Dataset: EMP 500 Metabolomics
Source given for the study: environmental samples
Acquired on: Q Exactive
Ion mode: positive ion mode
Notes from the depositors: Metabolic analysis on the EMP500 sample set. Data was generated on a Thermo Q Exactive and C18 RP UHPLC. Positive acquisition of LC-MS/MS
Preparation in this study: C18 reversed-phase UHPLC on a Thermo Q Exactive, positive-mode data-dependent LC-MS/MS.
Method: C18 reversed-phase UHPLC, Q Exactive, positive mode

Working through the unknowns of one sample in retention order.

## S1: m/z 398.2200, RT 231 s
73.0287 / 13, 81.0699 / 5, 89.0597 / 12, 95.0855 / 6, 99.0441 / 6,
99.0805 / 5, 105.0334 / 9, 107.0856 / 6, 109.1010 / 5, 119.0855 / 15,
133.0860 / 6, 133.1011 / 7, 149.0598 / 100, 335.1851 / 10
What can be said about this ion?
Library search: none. Ranked ion formulas (unconfirmed): C19H33N3O4P+ (100% of fragment height). By mass alone: 133.1011 C10H13+, 133.0860 C6H13O3+, 119.0855 C9H11+, 109.1010 C8H13+, 107.0856 C8H11+, 99.0805 C6H11O+, 99.0441 C5H7O2+, 95.0855 C7H11+, 89.0597 C4H9O2+, 73.0287 C3H5O2+.

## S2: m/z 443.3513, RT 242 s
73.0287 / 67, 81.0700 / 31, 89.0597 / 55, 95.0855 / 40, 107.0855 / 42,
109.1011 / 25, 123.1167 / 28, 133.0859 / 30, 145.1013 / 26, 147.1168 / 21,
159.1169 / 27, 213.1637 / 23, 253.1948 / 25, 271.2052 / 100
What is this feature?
C29H47O3+; most likely C29H46O3 as [M+H]+. No structure assigned. Likely class: Steroids and steroid derivatives. Confidence 0.84.
Fragment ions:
73.0287 C3H5O2+
81.0700 C6H9+
95.0855 C7H11+
107.0855 C8H11+
109.1011 C8H13+
123.1167 C9H15+
145.1013 C11H13+
147.1168 C11H15+
159.1169 C12H15+
213.1637 C16H21+
253.1948 C19H25+ (C10H22O3 lost)
271.2052 C19H27O+ (C10H20O2 lost)

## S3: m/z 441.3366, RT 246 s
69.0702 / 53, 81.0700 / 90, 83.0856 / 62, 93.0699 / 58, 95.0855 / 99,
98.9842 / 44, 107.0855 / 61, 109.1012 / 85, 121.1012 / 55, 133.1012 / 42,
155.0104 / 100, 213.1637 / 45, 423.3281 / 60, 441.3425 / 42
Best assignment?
Tentative composition C29H45O3+. Confidence 0.56.
Fragment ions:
69.0702 C5H9+
81.0700 C6H9+
83.0856 C6H11+
93.0699 C7H9+
95.0855 C7H11+
107.0855 C8H11+
109.1012 C8H13+
121.1012 C9H13+
133.1012 C10H13+
213.1637 C16H21+

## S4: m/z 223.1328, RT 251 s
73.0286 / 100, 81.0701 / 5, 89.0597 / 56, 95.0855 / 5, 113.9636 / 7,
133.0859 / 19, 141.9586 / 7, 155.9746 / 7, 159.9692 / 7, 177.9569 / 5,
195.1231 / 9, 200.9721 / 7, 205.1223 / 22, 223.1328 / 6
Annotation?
Tentative composition C13H19O3+. The call may need more than this one scan. Confidence 0.82.
Fragment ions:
73.0286 C3H5O2+ (C10H14O lost)
81.0701 C6H9+ (C7H10O3 lost)
95.0855 C7H11+ (C6H8O3 lost)
205.1223 C13H17O2+ (H2O lost)
223.1328 C13H19O3+ (precursor)

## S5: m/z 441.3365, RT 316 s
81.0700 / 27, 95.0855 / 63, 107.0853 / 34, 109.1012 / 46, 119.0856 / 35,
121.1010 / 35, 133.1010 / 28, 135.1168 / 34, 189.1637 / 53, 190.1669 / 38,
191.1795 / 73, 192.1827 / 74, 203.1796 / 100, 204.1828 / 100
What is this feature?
Ion formula C29H45O3+; adduct and structure open. Confidence 1.00.
Fragment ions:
81.0700 C6H9+
95.0855 C7H11+
107.0853 C8H11+
109.1012 C8H13+
119.0856 C9H11+
121.1010 C9H13+
133.1010 C10H13+
135.1168 C10H15+
189.1637 C14H21+
191.1795 C14H23+
203.1796 C15H23+

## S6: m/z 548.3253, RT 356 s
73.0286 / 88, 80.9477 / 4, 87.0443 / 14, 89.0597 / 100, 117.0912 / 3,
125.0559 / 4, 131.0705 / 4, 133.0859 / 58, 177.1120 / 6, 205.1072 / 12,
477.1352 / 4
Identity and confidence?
C23H50NO13+; most likely C23H46O13 as [M+NH4]+. No structure assigned. Likely class: Carboxylic acids and derivatives. Confidence 0.88.
Fragment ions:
73.0286 C3H5O2+
87.0443 C4H7O2+
89.0597 C4H9O2+
131.0705 C6H11O3+
133.0859 C6H13O3+
177.1120 C8H17O4+
205.1072 C9H17O5+
Ranked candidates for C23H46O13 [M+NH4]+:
0.20 O=COCCOCCOCCOCCOCCOCCOCCOCCOCCOCCOCCO (in silico)
0.80 none of these

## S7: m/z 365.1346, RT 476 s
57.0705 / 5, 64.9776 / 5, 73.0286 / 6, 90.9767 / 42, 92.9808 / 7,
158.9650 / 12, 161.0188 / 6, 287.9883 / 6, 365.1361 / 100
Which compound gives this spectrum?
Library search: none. Formula: undetermined. By mass alone: 73.0286 C3H5O2+, 57.0705 C4H9+.
